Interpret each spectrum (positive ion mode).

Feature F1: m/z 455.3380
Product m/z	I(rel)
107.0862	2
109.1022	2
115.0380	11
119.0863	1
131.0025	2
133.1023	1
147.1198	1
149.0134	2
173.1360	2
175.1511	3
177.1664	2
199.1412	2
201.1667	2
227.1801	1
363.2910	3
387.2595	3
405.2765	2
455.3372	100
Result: Likely formula C24H48O6 ([M+Na]+, ion C24H48NaO6+). A better scan would help confirm this. Confidence 0.87. RT = 449 s.
Assigned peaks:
  455.3372 precursor
  227.1801 C17H23+
  133.1023 C10H13+
  119.0863 C9H11+
  115.0380 C3H8NaO3+
  109.1022 C8H13+
  107.0862 C8H11+

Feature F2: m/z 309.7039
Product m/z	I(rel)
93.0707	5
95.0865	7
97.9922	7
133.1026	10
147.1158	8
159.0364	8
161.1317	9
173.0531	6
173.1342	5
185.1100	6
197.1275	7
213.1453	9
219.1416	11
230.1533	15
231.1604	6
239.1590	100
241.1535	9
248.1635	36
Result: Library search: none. No confident formula. Fragments with one fitting formula: 95.0865 C7H11+, 93.0707 C7H9+. RT = 441 s

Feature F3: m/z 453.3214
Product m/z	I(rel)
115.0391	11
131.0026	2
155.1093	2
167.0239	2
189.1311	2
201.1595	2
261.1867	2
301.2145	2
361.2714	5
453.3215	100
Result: Likely formula C24H46O6 ([M+Na]+, ion C24H46NaO6+). A better scan would help confirm this. Confidence 0.92. RT = 424 s.
Assigned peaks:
  453.3215 precursor
  361.2714 C21H38NaO3+ (C3H8O3 lost)
  115.0391 C5H7O3+

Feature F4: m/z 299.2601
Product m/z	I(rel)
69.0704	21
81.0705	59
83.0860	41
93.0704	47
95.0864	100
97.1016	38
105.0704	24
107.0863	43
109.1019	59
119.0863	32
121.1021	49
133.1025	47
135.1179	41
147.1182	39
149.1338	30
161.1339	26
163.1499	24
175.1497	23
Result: Tentatively the lipid FA 18:1;O (C18H34O3, [M+H]+). Confidence 0.51. RT = 413 s.
Assigned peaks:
  163.1499 C12H19+ (C6H16O3 lost)
  161.1339 C12H17+ (C6H18O3 lost)
  149.1338 C11H17+ (C7H18O3 lost)
  147.1182 C11H15+ (C7H20O3 lost)
  135.1179 C10H15+ (C8H20O3 lost)
  133.1025 C10H13+ (C8H22O3 lost)
  121.1021 C9H13+ (C9H22O3 lost)
  119.0863 C9H11+ (C9H24O3 lost)
  109.1019 C8H13+ (C10H22O3 lost)
  107.0863 C8H11+ (C10H24O3 lost)
  105.0704 C8H9+ (C10H26O3 lost)
  97.1016 C7H13+
  95.0864 C7H11+
  93.0704 C7H9+
  83.0860 C6H11+
  81.0705 C6H9+
  69.0704 C5H9+

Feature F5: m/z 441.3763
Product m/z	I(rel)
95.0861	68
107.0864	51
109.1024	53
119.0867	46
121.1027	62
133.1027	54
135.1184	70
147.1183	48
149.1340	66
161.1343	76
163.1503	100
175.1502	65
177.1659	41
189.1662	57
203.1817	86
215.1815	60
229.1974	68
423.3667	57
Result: Composition C30H49O2+; not identified further. Class: Prenol lipids. Confidence 1.00. RT = 449 s.
Assigned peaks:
  423.3667 C30H47O+ (H2O lost)
  229.1974 C17H25+
  215.1815 C16H23+
  203.1817 C15H23+
  161.1343 C12H17+
  149.1340 C11H17+
  147.1183 C11H15+
  135.1184 C10H15+
  133.1027 C10H13+
  121.1027 C9H13+
  119.0867 C9H11+
  109.1024 C8H13+
  107.0864 C8H11+
  95.0861 C7H11+

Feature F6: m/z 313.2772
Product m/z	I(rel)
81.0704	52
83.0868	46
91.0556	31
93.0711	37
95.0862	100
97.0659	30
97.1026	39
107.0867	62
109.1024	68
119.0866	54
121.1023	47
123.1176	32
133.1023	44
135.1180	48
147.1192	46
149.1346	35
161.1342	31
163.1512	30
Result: Ion formula probably C19H37O3+. Confidence 0.51. RT = 470 s.
Assigned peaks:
  161.1342 C12H17+ (C7H20O3 lost)
  135.1180 C10H15+ (C9H22O3 lost)
  133.1023 C10H13+ (C9H24O3 lost)
  123.1176 C9H15+ (C10H22O3 lost)
  121.1023 C9H13+ (C10H24O3 lost)
  119.0866 C9H11+ (C10H26O3 lost)
  109.1024 C8H13+
  107.0867 C8H11+
  97.1026 C7H13+
  97.0659 C6H9O+
  95.0862 C7H11+
  93.0711 C7H9+
  91.0556 C7H7+
  83.0868 C6H11+
  81.0704 C6H9+

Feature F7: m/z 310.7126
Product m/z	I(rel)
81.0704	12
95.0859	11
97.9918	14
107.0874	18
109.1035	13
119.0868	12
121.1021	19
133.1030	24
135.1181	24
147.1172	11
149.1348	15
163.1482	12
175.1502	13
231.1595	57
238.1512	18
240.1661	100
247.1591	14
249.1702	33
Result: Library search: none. No confident formula. Fragments with one fitting formula: 95.0859 C7H11+, 81.0704 C6H9+. RT = 450 s

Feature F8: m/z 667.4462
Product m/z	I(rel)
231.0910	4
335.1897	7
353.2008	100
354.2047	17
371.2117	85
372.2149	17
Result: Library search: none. Formula candidates: C36H64N2O7P+, score 0.08. RT = 353 s

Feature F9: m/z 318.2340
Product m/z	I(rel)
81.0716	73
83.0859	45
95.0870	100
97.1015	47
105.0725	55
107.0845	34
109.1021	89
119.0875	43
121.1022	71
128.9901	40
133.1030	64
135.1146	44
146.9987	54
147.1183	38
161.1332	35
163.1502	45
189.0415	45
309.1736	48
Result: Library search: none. No confident formula. Fragments with one fitting formula: 109.1021 C8H13+, 97.1015 C7H13+, 95.0870 C7H11+, 83.0859 C6H11+. RT = 415 s

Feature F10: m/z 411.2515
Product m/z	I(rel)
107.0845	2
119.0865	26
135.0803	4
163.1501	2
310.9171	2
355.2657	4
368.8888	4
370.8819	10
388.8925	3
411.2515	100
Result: Ion formula probably C24H36NaO4+. A better scan would help confirm this. Confidence 0.86. RT = 363 s.
Assigned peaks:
  411.2515 precursor
  135.0803 C9H11O+
  119.0865 C9H11+

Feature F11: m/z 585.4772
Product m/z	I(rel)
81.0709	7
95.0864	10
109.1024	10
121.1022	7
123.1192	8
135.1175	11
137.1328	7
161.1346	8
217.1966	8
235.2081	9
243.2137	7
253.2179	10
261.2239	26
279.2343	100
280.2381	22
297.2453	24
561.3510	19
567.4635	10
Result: Ion formula probably C34H65O7+. RT = 454 s.
Assigned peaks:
  567.4635 C34H63O6+ (H2O lost)
  297.2453 C18H33O3+
  279.2343 C18H31O2+
  261.2239 C18H29O+
  253.2179 C16H29O2+
  235.2081 C16H27O+
  217.1966 C16H25+
  137.1328 C10H17+
  135.1175 C10H15+
  121.1022 C9H13+
  109.1024 C8H13+
  95.0864 C7H11+
  81.0709 C6H9+

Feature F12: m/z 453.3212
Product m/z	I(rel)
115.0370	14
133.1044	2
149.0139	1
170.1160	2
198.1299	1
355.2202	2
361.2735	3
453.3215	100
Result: Likely formula C24H46O6 ([M+Na]+, ion C24H46NaO6+). A better scan would help confirm this. Confidence 0.88. RT = 423 s.
Assigned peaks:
  453.3215 precursor
  115.0370 C3H8NaO3+

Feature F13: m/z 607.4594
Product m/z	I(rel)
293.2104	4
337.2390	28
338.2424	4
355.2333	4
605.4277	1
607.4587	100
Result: Ion formula probably C34H64NaO7+. RT = 456 s.
Assigned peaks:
  607.4587 precursor
  337.2390 C20H33O4+
  293.2104 C16H30NaO3+

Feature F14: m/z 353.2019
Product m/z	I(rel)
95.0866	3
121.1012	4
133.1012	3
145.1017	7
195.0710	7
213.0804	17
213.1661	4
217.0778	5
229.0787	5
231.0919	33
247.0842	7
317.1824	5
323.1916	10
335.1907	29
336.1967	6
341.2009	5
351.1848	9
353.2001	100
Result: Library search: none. Formula candidates: C17H29N4O2S+, score 0.66. The first would be C17H28N4O2S as [M+H]+. Assuming C17H29N4O2S+: main product ions: 335.1907 C17H27N4OS+, 323.1916 C16H27N4OS+, 317.1824 C17H25N4S+, 231.0919 C8H15N4O2S+, 217.0778 C7H13N4O2S+, 213.0804 C8H13N4OS+, 195.0710 C8H11N4S+, 145.1017 C11H13+, 133.1012 C10H13+, 121.1012 C9H13+, 95.0866 C7H11+. Mass differences fit H2O to 335.1907, CH2O to 323.1916, 2 H2O to 317.1824. RT = 353 s

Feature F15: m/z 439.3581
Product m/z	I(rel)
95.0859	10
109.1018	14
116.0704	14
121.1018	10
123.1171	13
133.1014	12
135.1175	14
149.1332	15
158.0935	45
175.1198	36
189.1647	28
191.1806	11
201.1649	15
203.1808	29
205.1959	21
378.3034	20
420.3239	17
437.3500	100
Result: Composition C30H47O2+; not identified further. Some main peaks are unassigned, so the spectrum may be mixed. RT = 380 s

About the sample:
Source: Mus musculus
MS platform: maXis
Preparation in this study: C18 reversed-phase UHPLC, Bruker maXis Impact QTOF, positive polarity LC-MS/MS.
Study design: Untargeted LC-MS/MS metabolomics of mouse samples from a study of type I and type II natural killer T cells in non-alcoholic steatohepatitis.
Method: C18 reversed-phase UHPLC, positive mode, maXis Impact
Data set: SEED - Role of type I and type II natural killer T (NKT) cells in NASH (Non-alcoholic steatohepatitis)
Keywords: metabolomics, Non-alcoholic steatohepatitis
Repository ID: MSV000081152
